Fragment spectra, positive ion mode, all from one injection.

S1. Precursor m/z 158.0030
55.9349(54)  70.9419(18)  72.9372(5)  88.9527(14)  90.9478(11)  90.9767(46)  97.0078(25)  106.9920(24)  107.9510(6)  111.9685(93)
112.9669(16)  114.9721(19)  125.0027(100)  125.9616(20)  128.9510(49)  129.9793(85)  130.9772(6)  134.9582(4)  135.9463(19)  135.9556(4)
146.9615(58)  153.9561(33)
Reads as inorganic or metal-containing ion. Elutes at 155 s.

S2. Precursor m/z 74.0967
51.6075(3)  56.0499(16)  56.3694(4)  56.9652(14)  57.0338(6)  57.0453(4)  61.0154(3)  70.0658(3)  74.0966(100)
Ion formula probably C4H12N+. Elutes at 156 s.

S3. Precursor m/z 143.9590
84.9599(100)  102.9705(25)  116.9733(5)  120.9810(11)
Reads as inorganic or metal-containing ion. Elutes at 157 s.

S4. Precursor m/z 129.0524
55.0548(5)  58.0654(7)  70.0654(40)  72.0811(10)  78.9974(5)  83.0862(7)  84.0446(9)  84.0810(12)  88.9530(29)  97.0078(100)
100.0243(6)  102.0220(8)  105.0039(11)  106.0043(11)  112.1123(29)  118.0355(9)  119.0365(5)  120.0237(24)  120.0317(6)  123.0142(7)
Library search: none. Formula: undetermined. Elutes at 159 s.

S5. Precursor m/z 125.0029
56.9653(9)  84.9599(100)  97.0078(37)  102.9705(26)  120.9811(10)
Reads as inorganic or metal-containing ion. Elutes at 160 s.

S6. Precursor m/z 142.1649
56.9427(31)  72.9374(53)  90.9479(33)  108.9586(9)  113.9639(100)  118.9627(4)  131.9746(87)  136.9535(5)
Reads as inorganic or metal-containing ion. Elutes at 160 s.

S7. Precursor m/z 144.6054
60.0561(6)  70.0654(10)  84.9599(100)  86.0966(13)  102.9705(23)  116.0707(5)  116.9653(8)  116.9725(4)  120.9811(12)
Reads as inorganic or metal-containing ion. Elutes at 162 s.

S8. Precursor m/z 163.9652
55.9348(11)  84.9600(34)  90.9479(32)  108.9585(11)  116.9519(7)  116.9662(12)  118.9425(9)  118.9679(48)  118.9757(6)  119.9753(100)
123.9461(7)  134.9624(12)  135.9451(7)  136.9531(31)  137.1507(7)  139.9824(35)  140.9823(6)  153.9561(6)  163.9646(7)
Reads as inorganic or metal-containing ion. Elutes at 164 s.

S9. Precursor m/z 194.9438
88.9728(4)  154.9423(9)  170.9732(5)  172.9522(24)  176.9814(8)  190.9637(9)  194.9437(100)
Reads as inorganic or metal-containing ion. Elutes at 168 s.

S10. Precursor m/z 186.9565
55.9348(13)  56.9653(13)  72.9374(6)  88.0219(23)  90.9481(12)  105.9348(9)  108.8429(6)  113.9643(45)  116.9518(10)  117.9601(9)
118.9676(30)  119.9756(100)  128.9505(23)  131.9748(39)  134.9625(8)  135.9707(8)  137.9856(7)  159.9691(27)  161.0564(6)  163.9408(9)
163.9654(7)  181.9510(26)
Reads as inorganic or metal-containing ion. Elutes at 168 s.

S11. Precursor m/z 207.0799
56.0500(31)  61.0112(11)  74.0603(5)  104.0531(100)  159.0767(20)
[M+H]+ of C7H14N2O3S; probably Methionylglycine, CSCCC(N)C(=O)NCC(=O)O or a near isomer. Class: Carboxylic acids and derivatives. Elutes at 169 s.
Peaks:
159.0767 C6H11N2O3+ loss of CH4S
104.0531 C4H10NS+
74.0603 C3H8NO+
61.0112 C2H5S+
56.0500 C3H6N+
Possible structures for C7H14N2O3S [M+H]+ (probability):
0.77 Methionylglycine, CSCCC(N)C(=O)NCC(=O)O
0.23 something else

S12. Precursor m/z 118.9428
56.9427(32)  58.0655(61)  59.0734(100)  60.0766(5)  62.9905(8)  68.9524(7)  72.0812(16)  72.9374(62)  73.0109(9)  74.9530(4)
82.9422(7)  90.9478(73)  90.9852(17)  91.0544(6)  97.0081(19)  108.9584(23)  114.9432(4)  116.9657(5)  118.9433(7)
Reads as iron adduct ion (FeCH3O3+). Elutes at 170 s.

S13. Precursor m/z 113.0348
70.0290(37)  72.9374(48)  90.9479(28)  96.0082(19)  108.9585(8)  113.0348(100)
[M+H]+ of C4H4N2O2, probably Uracil, O=c1cc[nH]c(=O)[nH]1. Elutes at 170 s.

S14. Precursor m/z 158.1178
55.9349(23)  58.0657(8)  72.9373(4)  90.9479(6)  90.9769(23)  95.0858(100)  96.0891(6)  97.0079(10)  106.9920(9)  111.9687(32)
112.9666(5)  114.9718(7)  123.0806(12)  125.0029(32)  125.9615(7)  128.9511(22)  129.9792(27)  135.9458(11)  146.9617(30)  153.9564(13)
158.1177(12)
Composition C8H16NO2+; not identified further. Some main peaks are unassigned, so the spectrum may be mixed. Elutes at 172 s.

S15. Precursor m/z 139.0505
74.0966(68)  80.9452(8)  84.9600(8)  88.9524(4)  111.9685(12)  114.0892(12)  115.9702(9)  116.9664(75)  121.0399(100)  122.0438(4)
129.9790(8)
Ion formula probably C6H7N2O2+. A better scan would help confirm this. Some main peaks are unassigned, so the spectrum may be mixed. Elutes at 172 s.

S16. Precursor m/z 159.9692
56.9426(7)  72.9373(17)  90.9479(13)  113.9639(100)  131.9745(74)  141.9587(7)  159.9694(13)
Reads as inorganic or metal-containing ion. Elutes at 173 s.

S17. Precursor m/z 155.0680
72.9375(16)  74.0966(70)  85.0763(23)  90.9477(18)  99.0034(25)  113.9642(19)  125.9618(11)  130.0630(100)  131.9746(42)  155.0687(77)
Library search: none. Formula: undetermined. Elutes at 173 s.

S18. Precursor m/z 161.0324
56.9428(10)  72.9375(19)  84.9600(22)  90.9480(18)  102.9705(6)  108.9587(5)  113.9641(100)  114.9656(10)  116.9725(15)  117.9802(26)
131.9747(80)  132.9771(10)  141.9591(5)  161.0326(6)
Reads as inorganic or metal-containing ion. Elutes at 174 s.

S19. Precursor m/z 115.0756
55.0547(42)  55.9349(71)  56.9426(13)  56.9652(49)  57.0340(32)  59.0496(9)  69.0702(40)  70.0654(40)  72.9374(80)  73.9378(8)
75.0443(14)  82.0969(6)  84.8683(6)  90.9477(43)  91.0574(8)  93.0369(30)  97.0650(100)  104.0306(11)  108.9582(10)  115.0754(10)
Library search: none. Formula: undetermined. Precursor loses H2O to 97.0650, CH2O2 to 69.0702, C2H4O2 to 55.0547. Elutes at 175 s.

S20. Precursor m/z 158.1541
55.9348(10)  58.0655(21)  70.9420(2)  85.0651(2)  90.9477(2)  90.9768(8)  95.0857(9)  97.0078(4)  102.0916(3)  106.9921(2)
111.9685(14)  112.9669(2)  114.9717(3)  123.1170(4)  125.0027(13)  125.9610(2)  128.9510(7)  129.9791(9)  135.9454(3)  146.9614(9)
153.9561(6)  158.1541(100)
Tentatively 2,2,6,6-Tetramethyl-4-piperidinol, CC1(C)CC(O)CC(C)(C)N1 (C9H19NO, [M+H]+). Elutes at 176 s.

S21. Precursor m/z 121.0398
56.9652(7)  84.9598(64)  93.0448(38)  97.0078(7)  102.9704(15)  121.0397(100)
Composition C6H5N2O+; not identified further. Elutes at 176 s.

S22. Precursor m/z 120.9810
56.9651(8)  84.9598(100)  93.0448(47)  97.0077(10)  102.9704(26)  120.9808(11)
Reads as inorganic or metal-containing ion. Elutes at 176 s.

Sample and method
Sample: run type: pooled QC; method: positive mode, data-dependent MS2, Q Exactive
Study: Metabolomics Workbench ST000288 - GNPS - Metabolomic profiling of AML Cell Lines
